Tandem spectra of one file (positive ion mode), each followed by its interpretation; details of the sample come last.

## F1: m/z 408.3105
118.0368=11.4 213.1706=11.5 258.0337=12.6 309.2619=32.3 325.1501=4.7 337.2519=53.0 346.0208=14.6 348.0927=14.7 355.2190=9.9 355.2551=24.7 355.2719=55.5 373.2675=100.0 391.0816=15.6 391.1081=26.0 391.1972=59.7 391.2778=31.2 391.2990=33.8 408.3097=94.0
Composition C24H42NO4+; not identified further. Retention time: 32 s.

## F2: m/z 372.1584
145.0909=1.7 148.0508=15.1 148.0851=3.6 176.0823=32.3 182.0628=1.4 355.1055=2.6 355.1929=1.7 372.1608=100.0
Formula candidates: C16H26N3O5S+ (score 0.19, explains 73%). Retention time: 34 s.

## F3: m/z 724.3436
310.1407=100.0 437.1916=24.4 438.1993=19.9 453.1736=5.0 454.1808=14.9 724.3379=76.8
Formula candidates: C34H56NNaO12P+ (score 0.11, explains 95%). Retention time: 35 s.

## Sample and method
Run type: pooled QC
Method: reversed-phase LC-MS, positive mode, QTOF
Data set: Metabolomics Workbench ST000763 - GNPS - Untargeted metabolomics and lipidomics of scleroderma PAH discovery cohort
